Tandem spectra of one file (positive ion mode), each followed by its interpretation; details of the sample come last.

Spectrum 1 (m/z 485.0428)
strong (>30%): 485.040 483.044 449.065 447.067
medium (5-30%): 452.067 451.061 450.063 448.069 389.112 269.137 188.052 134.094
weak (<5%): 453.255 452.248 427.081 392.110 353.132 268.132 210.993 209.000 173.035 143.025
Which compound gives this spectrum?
Best ion formula, uncertain: C20H23Cl3N2NaO2S+. What was isolated is the M+2 isotope of that ion. Eluted at 384 s.

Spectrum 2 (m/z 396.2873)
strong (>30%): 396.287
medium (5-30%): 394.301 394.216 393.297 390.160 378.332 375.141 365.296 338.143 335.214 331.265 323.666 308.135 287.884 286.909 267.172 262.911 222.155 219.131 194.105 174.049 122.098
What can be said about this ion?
Best ion formula, uncertain: C24H39NNaO2+. This ion alone may not settle the call. Eluted at 439 s.

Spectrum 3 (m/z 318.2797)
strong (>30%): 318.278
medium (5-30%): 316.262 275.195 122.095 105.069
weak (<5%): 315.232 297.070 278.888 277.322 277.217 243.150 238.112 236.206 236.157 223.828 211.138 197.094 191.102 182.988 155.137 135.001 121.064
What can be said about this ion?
Best ion formula, uncertain: C21H36NO+. Eluted at 469 s.

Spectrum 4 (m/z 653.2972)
strong (>30%): 653.294 [C37H41N4O7+ (precursor)] 621.296 620.301 619.291 560.269 547.234 [C33H31N4O4+] 519.238 460.227
medium (5-30%): 650.422 624.284 608.262 607.250 [C35H35N4O6+ (C2H6O lost)] 605.272 [C36H37N4O5+ (CH4O2 lost)] 593.284 561.283 548.236 545.251 493.251 [C32H33N2O3+] 445.193 444.192 432.228 419.226
What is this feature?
Best ion formula, uncertain: C37H41N4O7+. This spectrum alone may not be enough to confirm it. Eluted at 490 s.

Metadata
Organism: Cyanobacteria
Mass spectrometer: maXis
Preparation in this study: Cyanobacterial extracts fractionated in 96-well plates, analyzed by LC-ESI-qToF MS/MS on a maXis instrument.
Method: LC-ESI-qToF MS/MS, maXis
Title: Cyanobacteria
MassIVE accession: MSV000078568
